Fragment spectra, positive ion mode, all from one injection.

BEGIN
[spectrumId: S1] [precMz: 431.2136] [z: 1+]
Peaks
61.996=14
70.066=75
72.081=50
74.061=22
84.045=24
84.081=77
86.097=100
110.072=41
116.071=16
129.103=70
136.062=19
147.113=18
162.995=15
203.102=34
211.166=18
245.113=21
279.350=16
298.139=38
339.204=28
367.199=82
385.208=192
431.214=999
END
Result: Tentative composition C18H31N4O8+. Another ion of the same compound would help confirm this. Estimated probability 0.58. RT = 30 s.
Peaks:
431.214: C18H31N4O8+ (precursor)
385.208: C17H29N4O6+
367.199: C17H27N4O5+
245.113: C10H17N2O5+
147.113: C6H15N2O2+
129.103: C6H13N2O+
116.071: C5H10NO2+
110.072: C5H8N3+
86.097: C5H12N+
84.081: C5H10N+
84.045: C4H6NO+
74.061: C3H8NO+
72.081: C4H10N+
70.066: C4H8N+

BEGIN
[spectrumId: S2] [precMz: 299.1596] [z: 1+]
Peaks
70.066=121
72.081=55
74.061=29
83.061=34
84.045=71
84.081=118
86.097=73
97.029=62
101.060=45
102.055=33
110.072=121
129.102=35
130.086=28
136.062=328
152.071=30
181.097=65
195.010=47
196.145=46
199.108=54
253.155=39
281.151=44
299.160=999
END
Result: Precursor loses CH2O2 to 253.155. Fragments with one fitting formula: 152.071 C8H10NO2+, 136.062 C5H6N5+, 129.102 C6H13N2O+, 110.072 C5H8N3+, 102.055 C4H8NO2+, 101.060 C5H9O2+, 97.029 C5H5O2+, 86.097 C5H12N+, 84.081 C5H10N+, 84.045 C4H6NO+, 83.061 C4H7N2+, 74.061 C3H8NO+, 72.081 C4H10N+, 70.066 C4H8N+. No formula scored well. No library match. RT = 29 s

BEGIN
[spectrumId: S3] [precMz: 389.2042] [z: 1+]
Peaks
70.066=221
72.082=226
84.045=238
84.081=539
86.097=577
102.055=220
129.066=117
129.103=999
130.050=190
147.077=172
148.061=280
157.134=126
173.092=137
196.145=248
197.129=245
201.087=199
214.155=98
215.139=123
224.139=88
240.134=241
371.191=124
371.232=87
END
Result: [M+H]+ of C16H28N4O7; a weak lead is Gln-Leu-Glu, CC(C)CC(NC(=O)C(N)CCC(N)=O)C(=O)NC(CCC(=O)O)C(=O)O or something close to it. Likely class: Polypeptides. Estimated probability 0.52. RT = 30 s.
Peaks:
240.134: C11H18N3O3+
224.139: C11H18N3O2+
215.139: C10H19N2O3+
214.155: C10H20N3O2+
201.087: C8H13N2O4+
197.129: C10H17N2O2+
196.145: C10H18N3O+
173.092: C7H13N2O3+
157.134: C8H17N2O+
148.061: C5H10NO4+
147.077: C5H11N2O3+
130.050: C5H8NO3+
129.103: C6H13N2O+
129.066: C5H9N2O2+
102.055: C4H8NO2+
86.097: C5H12N+
84.081: C5H10N+
84.045: C4H6NO+
72.082: C4H10N+
70.066: C4H8N+

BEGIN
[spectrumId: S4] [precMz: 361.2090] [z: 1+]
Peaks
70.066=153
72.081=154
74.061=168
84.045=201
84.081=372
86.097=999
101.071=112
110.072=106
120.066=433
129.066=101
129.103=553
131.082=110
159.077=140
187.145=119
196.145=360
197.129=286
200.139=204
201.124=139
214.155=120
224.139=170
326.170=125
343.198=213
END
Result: [M+H]+ of C15H28N4O6; a weak lead is Gln-Leu-Thr, CC(C)CC(NC(=O)C(N)CCC(N)=O)C(=O)NC(C(=O)O)C(C)O or something close to it. Estimated probability 0.51. RT = 30 s.
Peaks:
343.198: C15H27N4O5+
224.139: C11H18N3O2+
214.155: C10H20N3O2+
201.124: C9H17N2O3+
200.139: C9H18N3O2+
197.129: C10H17N2O2+
196.145: C10H18N3O+
187.145: C9H19N2O2+
159.077: C6H11N2O3+
131.082: C5H11N2O2+
129.103: C6H13N2O+
129.066: C5H9N2O2+
120.066: C4H10NO3+
110.072: C5H8N3+
101.071: C4H9N2O+
86.097: C5H12N+
84.081: C5H10N+
84.045: C4H6NO+
74.061: C3H8NO+
72.081: C4H10N+
70.066: C4H8N+

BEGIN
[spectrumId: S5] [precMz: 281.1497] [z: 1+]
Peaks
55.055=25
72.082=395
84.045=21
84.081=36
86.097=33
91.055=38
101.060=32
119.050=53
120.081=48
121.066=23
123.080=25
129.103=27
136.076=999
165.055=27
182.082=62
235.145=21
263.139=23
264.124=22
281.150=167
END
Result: [M+H]+ of C14H20N2O4; a weak lead is Val-Tyr, CC(C)C(N)C(=O)NC(Cc1ccc(O)cc1)C(=O)O or something close to it. Likely class: Carboxylic acids and derivatives. Estimated probability 0.68. RT = 33 s.
Structure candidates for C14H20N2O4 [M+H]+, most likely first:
Val-Tyr, CC(C)C(N)C(=O)NC(Cc1ccc(O)cc1)C(=O)O, p=0.22
Tyrosyl-Valine, CC(C)C(NC(=O)C(N)Cc1ccc(O)cc1)C(=O)O, p=0.05
not listed, p=0.73
Peaks:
281.150: C14H21N2O4+ (precursor)
182.082: C9H12NO3+
136.076: C8H10NO+
120.081: C8H10N+
119.050: C8H7O+
72.082: C4H10N+

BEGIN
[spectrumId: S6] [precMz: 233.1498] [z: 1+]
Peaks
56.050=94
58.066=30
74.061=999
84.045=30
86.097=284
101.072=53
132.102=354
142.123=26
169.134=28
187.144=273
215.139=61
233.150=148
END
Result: Ion C10H21N2O4+, likely [M+H]+ of C10H20N2O4; structure open. Likely class: Carboxylic acids and derivatives. Estimated probability 0.99. RT = 31 s.
Structure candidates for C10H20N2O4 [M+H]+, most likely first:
Threonylleucine, CC(C)CC(NC(=O)C(N)C(C)O)C(=O)O, p=0.30
Thr-Ile, CCC(C)C(NC(=O)C(N)C(C)O)C(=O)O, p=0.10
not listed, p=0.60
Peaks:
233.150: C10H21N2O4+ (precursor)
215.139: C10H19N2O3+
187.144: C9H19N2O2+
132.102: C6H14NO2+
101.072: C4H9N2O+
86.097: C5H12N+
74.061: C3H8NO+
56.050: C3H6N+

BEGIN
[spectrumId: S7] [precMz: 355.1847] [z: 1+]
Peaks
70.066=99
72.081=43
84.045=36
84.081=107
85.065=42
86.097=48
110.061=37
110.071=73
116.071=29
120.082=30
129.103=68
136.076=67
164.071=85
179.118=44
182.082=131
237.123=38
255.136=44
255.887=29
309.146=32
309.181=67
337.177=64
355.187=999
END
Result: Fragments with one fitting formula: 136.076 C8H10NO+, 129.103 C6H13N2O+, 120.082 C8H10N+, 116.071 C5H10NO2+, 110.071 C5H8N3+, 110.061 C6H8NO+, 86.097 C5H12N+, 85.065 C5H9O+, 84.081 C5H10N+, 84.045 C4H6NO+, 72.081 C4H10N+, 70.066 C4H8N+. No formula scored well. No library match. RT = 32 s

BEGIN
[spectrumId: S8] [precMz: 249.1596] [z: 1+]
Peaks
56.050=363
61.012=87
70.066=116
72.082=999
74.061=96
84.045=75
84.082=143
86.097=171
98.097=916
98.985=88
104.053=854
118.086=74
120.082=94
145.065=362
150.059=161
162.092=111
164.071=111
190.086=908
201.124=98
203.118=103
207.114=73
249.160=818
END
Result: Tentative composition C14H21N2O2+. Another ion of the same compound would help confirm this. Estimated probability 0.53. RT = 34 s.
Peaks:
249.160: C14H21N2O2+ (precursor)
207.114: C11H15N2O2+
203.118: C12H15N2O+
190.086: C11H12NO2+
164.071: C9H10NO2+
162.092: C10H12NO+
145.065: C10H9O+
120.082: C8H10N+
118.086: C5H12NO2+
98.097: C6H12N+
86.097: C5H12N+
84.082: C5H10N+
84.045: C4H6NO+
74.061: C3H8NO+
72.082: C4H10N+
70.066: C4H8N+
56.050: C3H6N+

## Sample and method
Source: Homo sapiens
Acquired on: Q Exactive
Method: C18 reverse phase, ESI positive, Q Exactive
Treatment: anti-inflammatory diet
Material: feces
Time: visit T1
Clinical group: rheumatoid arthritis
Extract: methanol-water (1:1)
Data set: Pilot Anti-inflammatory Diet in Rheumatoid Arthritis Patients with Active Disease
Keywords: rheumatoid arthritis, diet
